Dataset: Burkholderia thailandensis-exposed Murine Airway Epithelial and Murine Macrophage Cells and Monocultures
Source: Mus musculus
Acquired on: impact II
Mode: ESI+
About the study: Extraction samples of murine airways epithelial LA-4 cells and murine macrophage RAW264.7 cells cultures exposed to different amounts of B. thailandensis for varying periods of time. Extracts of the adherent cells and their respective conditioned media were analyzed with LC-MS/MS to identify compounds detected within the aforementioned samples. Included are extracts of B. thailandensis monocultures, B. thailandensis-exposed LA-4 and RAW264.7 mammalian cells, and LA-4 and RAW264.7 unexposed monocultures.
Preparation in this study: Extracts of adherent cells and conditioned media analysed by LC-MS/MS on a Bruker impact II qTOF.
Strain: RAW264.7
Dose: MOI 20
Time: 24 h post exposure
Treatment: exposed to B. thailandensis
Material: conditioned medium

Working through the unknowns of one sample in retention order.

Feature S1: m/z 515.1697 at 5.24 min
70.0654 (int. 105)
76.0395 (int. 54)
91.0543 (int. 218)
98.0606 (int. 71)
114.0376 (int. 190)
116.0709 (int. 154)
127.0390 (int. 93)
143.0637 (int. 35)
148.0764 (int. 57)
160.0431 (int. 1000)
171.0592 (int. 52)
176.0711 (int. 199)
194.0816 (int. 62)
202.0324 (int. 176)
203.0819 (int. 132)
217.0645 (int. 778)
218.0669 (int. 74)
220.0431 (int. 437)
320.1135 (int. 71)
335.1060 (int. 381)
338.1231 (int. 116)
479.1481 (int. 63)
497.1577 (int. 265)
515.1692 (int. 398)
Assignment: Tentative composition C22H31N2O10S+. (p = 0.64).
Peaks:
70.0654 C4H8N+
76.0395 C2H6NO2+
91.0543 C7H7+
98.0606 C5H8NO+
114.0376 C5H8NS+
116.0709 C5H10NO2+
127.0390 C6H7O3+
148.0764 C9H10NO+
160.0431 C6H10NO2S+
171.0592 C7H11N2OS+
176.0711 C10H10NO2+
194.0816 C10H12NO3+
202.0324 C11H8NOS+
203.0819 C11H11N2O2+
220.0431 C11H10NO2S+
320.1135 C16H18NO6+ loss of C6H13NO4S
335.1060 C16H19N2O4S+ loss of C6H12O6
479.1481 C22H27N2O8S+ loss of 2 H2O
515.1692 C22H31N2O10S+ precursor

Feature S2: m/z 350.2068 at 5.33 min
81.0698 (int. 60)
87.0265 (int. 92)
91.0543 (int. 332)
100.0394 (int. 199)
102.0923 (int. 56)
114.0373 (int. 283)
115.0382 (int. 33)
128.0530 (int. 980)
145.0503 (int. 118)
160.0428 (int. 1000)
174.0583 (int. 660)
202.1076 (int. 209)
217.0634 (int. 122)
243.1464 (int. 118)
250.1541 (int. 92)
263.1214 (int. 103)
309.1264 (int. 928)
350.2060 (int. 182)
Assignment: Fragments with one fitting formula: 102.0923 C5H12NO+, 100.0394 C4H6NO2+, 91.0543 C7H7+, 81.0698 C6H9+. Possible markers: 91.0543 (benzyl or tropylium).

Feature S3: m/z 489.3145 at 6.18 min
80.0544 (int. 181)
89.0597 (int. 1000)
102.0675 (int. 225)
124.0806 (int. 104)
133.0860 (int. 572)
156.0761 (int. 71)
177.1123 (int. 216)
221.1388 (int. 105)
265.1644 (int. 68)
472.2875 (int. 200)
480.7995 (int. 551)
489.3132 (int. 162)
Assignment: Losses from the precursor: NH3 to 472.2875. Fragments with one fitting formula: 89.0597 C4H9O2+. Possible markers: 89.0597 (polyethylene glycol unit).

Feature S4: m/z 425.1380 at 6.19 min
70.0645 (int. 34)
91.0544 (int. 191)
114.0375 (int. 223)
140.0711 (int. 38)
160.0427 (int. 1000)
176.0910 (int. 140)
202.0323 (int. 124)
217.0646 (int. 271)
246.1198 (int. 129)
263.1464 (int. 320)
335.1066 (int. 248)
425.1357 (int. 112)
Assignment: [M+H]+ of C19H24N2O7S; a weak lead is Furbucillin, CC(C)CC(OC(=O)c1ccco1)C(=O)NC1C(=O)N2C1SC(C)(C)C2C(=O)O or something close to it. This scan alone may not settle the call. (p = 0.64).
Structure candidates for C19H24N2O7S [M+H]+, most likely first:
Furbucillin, CC(C)CC(OC(=O)c1ccco1)C(=O)NC1C(=O)N2C1SC(C)(C)C2C(=O)O (64%)
other (36%)
Peaks:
91.0544 C7H7+
114.0375 C5H8NS+
160.0427 C6H10NO2S+
202.0323 C11H8NOS+
246.1198 C14H18N2S+•
263.1464 C16H23OS+ loss of C3H2N2O6
335.1066 C16H19N2O4S+ loss of C3H6O3
425.1357 C19H25N2O7S+ precursor

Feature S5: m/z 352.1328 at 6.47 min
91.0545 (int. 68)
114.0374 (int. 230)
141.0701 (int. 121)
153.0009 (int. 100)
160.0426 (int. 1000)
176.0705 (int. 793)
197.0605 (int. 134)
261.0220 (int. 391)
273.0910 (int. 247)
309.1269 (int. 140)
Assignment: [M+NH4]+ of C16H18N2O4S; a weak lead is Penicillin G, CC1(C)SC2C(NC(=O)Cc3ccccc3)C(=O)N2C1C(=O)O or something close to it. Likely class: Peptidomimetics. (p = 0.62).
Structure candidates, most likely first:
Penicillin G, CC1(C)SC2C(NC(=O)Cc3ccccc3)C(=O)N2C1C(=O)O as [M+NH4]+ (62%)
Epicillin, CC1(C)SC2C(NC(=O)C(N)C3=CCC=CC3)C(=O)N2C1C(=O)O as [M+H]+ (9%)
other (29%)
Peaks:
91.0545 C7H7+
114.0374 C5H8NS+
141.0701 C11H9+
153.0009 C7H5O2S+ loss of C9H17N3O2
160.0426 C6H10NO2S+ loss of C10H12N2O2
176.0705 C10H10NO2+ loss of C6H12N2O2S
273.0910 C11H17N2O4S+ loss of C5H5N
309.1269 C15H21N2O3S+ loss of HNCO

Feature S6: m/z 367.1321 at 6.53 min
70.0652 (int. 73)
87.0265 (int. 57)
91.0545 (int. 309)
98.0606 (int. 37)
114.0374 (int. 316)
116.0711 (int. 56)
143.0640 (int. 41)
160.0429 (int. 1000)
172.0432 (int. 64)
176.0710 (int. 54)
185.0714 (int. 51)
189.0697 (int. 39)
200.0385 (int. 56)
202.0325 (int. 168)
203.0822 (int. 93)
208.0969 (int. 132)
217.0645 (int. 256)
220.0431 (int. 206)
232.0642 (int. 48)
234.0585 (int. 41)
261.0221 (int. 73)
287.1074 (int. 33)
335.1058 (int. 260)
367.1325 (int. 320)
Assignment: Tentatively COC(=O)C(NC(=O)Cc1ccccc1)C1NC(C(=O)O)C(C)(C)S1 (C17H22N2O5S, [M+H]+). Likely class: Carboxylic acids and derivatives. (p = 0.66).
Structure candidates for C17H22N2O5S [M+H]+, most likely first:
COC(=O)C(NC(=O)Cc1ccccc1)C1NC(C(=O)O)C(C)(C)S1 (66%)
other (34%)
Peaks:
70.0652 C4H8N+
87.0265 C4H7S+
91.0545 C7H7+
114.0374 C5H8NS+
116.0711 C5H10NO2+
143.0640 C6H11N2S+
160.0429 C6H10NO2S+
172.0432 C7H10NO2S+ loss of C10H13NO3
176.0710 C10H10NO2+ loss of C7H13NO3S
185.0714 C11H9N2O+ loss of C6H14O4S
200.0385 C8H10NO3S+ loss of C9H13NO2
202.0325 C11H8NOS+ loss of C6H15NO4
203.0822 C11H11N2O2+ loss of C6H12O3S
208.0969 C11H14NO3+ loss of C6H9NO2S
220.0431 C11H10NO2S+ loss of C6H13NO3
232.0642 C9H14NO4S+ loss of C8H9NO
234.0585 C12H12NO2S+ loss of C5H11NO3
335.1058 C16H19N2O4S+ loss of CH4O
367.1325 C17H23N2O5S+ precursor

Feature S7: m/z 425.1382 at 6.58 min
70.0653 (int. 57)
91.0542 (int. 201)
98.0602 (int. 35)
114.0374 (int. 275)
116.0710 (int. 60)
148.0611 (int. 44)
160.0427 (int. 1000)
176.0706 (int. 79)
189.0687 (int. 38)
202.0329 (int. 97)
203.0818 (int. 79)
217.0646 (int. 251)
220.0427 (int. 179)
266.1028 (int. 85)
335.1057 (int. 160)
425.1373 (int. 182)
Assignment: [M+H]+ of C19H24N2O7S; a weak lead is Furbucillin, CC(C)CC(OC(=O)c1ccco1)C(=O)NC1C(=O)N2C1SC(C)(C)C2C(=O)O or something close to it. This scan alone may not settle the call. (p = 0.64).
Structure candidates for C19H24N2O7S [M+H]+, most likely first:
Furbucillin, CC(C)CC(OC(=O)c1ccco1)C(=O)NC1C(=O)N2C1SC(C)(C)C2C(=O)O (64%)
other (36%)
Peaks:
70.0653 C4H8N+
91.0542 C7H7+
114.0374 C5H8NS+
116.0710 C5H10NO2+
148.0611 C5H10NO4+
160.0427 C6H10NO2S+
176.0706 C10H10NO2+
202.0329 C11H8NOS+
203.0818 C11H11N2O2+
220.0427 C11H10NO2S+
266.1028 C13H16NO5+ loss of C6H9NO2S
335.1057 C16H19N2O4S+ loss of C3H6O3
425.1373 C19H25N2O7S+ precursor

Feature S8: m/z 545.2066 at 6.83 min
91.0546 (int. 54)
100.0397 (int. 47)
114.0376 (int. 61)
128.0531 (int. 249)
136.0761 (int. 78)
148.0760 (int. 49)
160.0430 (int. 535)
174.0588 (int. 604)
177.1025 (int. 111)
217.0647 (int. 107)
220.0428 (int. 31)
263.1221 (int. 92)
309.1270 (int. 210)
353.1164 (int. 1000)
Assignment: Tentative composition C26H33N4O7S+. This ion alone may not settle the call. (p = 0.73).
Peaks:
91.0546 C7H7+
100.0397 C4H6NO2+
114.0376 C5H8NS+
128.0531 C6H10NS+
136.0761 C8H10NO+
148.0760 C9H10NO+
160.0430 C6H10NO2S+
174.0588 C7H12NO2S+
177.1025 C10H13N2O+
263.1221 C14H19N2OS+
353.1164 C16H21N2O5S+ loss of C10H12N2O2

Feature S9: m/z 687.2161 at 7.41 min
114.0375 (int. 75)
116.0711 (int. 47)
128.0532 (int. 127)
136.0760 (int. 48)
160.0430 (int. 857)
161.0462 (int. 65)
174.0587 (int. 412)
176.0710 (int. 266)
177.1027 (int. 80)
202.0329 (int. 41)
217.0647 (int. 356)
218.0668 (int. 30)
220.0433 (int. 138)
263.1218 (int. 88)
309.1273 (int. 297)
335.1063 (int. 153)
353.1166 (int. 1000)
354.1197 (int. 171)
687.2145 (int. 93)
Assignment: [M+H]+ of C32H38N4O9S2; a weak lead is CC1(C)SC(C(NC(=O)Cc2ccccc2)C(=O)N2C(C(NC(=O)Cc3ccccc3)C(=O)O)SC(C)(C)C2C(=O)O)NC1C(=O)O or something close to it. (p = 0.52).
Structure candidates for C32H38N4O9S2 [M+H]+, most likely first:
CC1(C)SC(C(NC(=O)Cc2ccccc2)C(=O)N2C(C(NC(=O)Cc3ccccc3)C(=O)O)SC(C)(C)C2C(=O)O)NC1C(=O)O (52%)
other (48%)
Peaks:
114.0375 C5H8NS+
116.0711 C5H10NO2+
128.0532 C6H10NS+
136.0760 C8H10NO+
160.0430 C6H10NO2S+
174.0587 C7H12NO2S+
176.0710 C10H10NO2+
177.1027 C10H13N2O+
220.0433 C11H10NO2S+
263.1218 C14H19N2OS+
687.2145 C32H39N4O9S2+ precursor

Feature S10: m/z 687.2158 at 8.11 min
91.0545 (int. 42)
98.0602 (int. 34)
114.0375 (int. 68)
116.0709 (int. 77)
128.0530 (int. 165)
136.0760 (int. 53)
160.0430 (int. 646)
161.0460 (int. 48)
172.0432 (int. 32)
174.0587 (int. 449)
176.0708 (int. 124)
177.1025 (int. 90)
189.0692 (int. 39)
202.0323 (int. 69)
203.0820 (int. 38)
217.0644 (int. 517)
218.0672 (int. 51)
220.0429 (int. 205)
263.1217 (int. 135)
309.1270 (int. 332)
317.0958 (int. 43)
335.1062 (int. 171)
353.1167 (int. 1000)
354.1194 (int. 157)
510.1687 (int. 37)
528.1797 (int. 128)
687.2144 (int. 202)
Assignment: [M+H]+ of C32H38N4O9S2; a weak lead is CC1(C)SC(C(NC(=O)Cc2ccccc2)C(=O)N2C(C(NC(=O)Cc3ccccc3)C(=O)O)SC(C)(C)C2C(=O)O)NC1C(=O)O or something close to it. (p = 0.50).
Structure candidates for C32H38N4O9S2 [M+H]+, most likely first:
CC1(C)SC(C(NC(=O)Cc2ccccc2)C(=O)N2C(C(NC(=O)Cc3ccccc3)C(=O)O)SC(C)(C)C2C(=O)O)NC1C(=O)O (50%)
other (50%)
Peaks:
91.0545 C7H7+
114.0375 C5H8NS+
116.0709 C5H10NO2+
128.0530 C6H10NS+
136.0760 C8H10NO+
160.0430 C6H10NO2S+
174.0587 C7H12NO2S+
176.0708 C10H10NO2+
177.1025 C10H13N2O+
217.0644 C8H13N2O3S+
263.1217 C14H19N2OS+
687.2144 C32H39N4O9S2+ precursor

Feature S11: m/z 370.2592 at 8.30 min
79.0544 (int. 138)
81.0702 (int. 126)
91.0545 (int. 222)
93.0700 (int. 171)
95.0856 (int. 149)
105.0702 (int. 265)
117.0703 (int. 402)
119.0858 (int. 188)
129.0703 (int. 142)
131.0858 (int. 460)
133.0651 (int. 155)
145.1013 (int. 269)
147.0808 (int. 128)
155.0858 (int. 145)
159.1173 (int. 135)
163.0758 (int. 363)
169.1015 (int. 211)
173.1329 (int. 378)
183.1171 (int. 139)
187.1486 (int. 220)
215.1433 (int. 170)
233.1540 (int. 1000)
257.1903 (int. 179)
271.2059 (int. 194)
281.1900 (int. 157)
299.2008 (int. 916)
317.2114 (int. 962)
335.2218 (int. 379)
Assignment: Ion formula C20H36NO5+; adduct and structure open. Likely class: Fatty Acyls. (p = 1.00).
Peaks:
79.0544 C6H7+
81.0702 C6H9+
91.0545 C7H7+
93.0700 C7H9+
95.0856 C7H11+
105.0702 C8H9+
117.0703 C9H9+
119.0858 C9H11+
129.0703 C10H9+
131.0858 C10H11+
133.0651 C9H9O+
145.1013 C11H13+
147.0808 C10H11O+
155.0858 C12H11+
159.1173 C12H15+
163.0758 C10H11O2+
169.1015 C13H13+
173.1329 C13H17+ loss of C7H19NO5
183.1171 C14H15+ loss of C6H21NO5
187.1486 C14H19+ loss of C6H17NO5
257.1903 C18H25O+ loss of C2H11NO4
271.2059 C19H27O+ loss of CH9NO4
281.1900 C20H25O+ loss of H11NO4
299.2008 C20H27O2+ loss of H9NO3
317.2114 C20H29O3+ loss of 2 H2O + NH3
335.2218 C20H31O4+ loss of H2O + NH3

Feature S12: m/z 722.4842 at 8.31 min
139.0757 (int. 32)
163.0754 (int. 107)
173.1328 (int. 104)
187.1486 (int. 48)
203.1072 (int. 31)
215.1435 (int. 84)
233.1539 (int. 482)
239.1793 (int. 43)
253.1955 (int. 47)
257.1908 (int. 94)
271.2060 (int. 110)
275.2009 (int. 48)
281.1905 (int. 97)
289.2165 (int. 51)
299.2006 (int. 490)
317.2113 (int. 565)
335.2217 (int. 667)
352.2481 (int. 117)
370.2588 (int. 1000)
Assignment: [2M+NH4]+ of C20H32O5; probably Prostaglandin E2, CCCCCC(O)C=CC1C(O)CC(=O)C1CC=CCCCC(=O)O or a near isomer. Likely class: Fatty Acyls. This ion alone may not settle the call. (p = 0.79).
Peaks:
163.0754 C10H11O2+
173.1328 C13H17+
187.1486 C14H19+
215.1435 C15H19O+
233.1539 C15H21O2+
239.1793 C18H23+
253.1955 C19H25+
257.1908 C18H25O+
271.2060 C19H27O+
275.2009 C18H27O2+
281.1905 C20H25O+
289.2165 C19H29O2+
299.2006 C20H27O2+
317.2113 C20H29O3+
335.2217 C20H31O4+
352.2481 C20H34NO4+
370.2588 C20H36NO5+

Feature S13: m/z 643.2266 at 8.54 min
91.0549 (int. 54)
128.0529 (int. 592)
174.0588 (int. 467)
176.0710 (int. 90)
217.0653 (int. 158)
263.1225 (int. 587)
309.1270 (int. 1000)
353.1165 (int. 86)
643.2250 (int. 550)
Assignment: Likely formula C31H38N4O7S2 ([M+H]+, ion C31H39N4O7S2+). (p = 0.75).
Structure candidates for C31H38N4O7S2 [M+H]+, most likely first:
CC1(C)SC(C(NC(=O)Cc2ccccc2)C(=O)N2C(CNC(=O)Cc3ccccc3)SC(C)(C)C2C(=O)O)NC1C(=O)O (48%)
CC1(C)SC(C(NC(=O)Cc2ccccc2)C(=O)O)NC1C(=O)N1C(CNC(=O)Cc2ccccc2)SC(C)(C)C1C(=O)O (13%)
other (39%)
Peaks:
91.0549 C7H7+
128.0529 C6H10NS+
174.0588 C7H12NO2S+
176.0710 C10H10NO2+
263.1225 C14H19N2OS+
643.2250 C31H39N4O7S2+ precursor

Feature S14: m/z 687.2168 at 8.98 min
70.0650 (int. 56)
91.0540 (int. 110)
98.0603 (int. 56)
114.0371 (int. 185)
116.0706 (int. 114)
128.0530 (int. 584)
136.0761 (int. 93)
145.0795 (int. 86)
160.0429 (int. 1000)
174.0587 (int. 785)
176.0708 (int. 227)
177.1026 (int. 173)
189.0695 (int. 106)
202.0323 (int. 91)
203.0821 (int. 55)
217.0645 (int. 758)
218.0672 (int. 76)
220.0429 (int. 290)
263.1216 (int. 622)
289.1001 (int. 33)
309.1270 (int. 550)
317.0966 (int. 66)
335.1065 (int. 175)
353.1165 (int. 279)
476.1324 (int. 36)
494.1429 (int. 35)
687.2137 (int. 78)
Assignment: Likely formula C32H38N4O9S2 ([M+H]+, ion C32H39N4O9S2+). (p = 0.74).
Structure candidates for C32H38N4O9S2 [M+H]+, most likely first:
CC1(C)SC(C(NC(=O)Cc2ccccc2)C(=O)N2C(C(NC(=O)Cc3ccccc3)C(=O)O)SC(C)(C)C2C(=O)O)NC1C(=O)O (62%)
other (38%)
Peaks:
70.0650 C4H8N+
91.0540 C7H7+
98.0603 C5H8NO+
114.0371 C5H8NS+
116.0706 C5H10NO2+
128.0530 C6H10NS+
136.0761 C8H10NO+
145.0795 C6H13N2S+
160.0429 C6H10NO2S+
174.0587 C7H12NO2S+
176.0708 C10H10NO2+
177.1026 C10H13N2O+
189.0695 C7H13N2O2S+
203.0821 C11H11N2O2+
263.1216 C14H19N2OS+
687.2137 C32H39N4O9S2+ precursor

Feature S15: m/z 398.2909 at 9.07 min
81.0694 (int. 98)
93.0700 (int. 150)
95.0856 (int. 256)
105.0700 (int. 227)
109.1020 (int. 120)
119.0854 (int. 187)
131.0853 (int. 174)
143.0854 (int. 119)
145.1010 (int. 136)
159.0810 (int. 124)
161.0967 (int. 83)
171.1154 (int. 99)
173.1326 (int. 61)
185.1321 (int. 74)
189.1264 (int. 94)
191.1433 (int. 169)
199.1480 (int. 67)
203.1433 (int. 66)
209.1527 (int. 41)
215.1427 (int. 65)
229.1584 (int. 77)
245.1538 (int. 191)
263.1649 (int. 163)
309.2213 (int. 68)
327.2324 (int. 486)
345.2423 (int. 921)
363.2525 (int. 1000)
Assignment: Likely formula C22H36O5 ([M+NH4]+, ion C22H40NO5+). (p = 0.79).
Structure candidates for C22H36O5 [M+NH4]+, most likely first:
C=CC(O)(CC=CC1C(O)CC(=O)C1CCCCCCC(=O)O)CCCC (11%)
CCCCCC(O)C=CC1CC(C)(C)C(=O)C1CC(=O)CCCCC(=O)O (7%)
CCCC(O)(CC=CC1C(=O)CC(O)C1CCCCCCC(=O)O)C1CC1 (6%)
Dihomo-PGI2, CCCCCC(O)C=CC1C(O)CC2OC(=CCCCCCC(=O)O)CC21 (4%)
CCCCCC(O)C=CC1C(CCCCCCC(=O)O)=C(C(C)=O)CC1O (4%)
other (68%)
Peaks:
81.0694 C6H9+
93.0700 C7H9+
95.0856 C7H11+
105.0700 C8H9+
109.1020 C8H13+
119.0854 C9H11+
131.0853 C10H11+
143.0854 C11H11+
145.1010 C11H13+
159.0810 C11H11O+
161.0967 C11H13O+
173.1326 C13H17+
191.1433 C13H19O+
199.1480 C15H19+ loss of C7H21NO5
203.1433 C14H19O+ loss of C8H21NO4
309.2213 C22H29O+ loss of H11NO4
327.2324 C22H31O2+ loss of H9NO3
345.2423 C22H33O3+ loss of 2 H2O + NH3
363.2525 C22H35O4+ loss of H2O + NH3
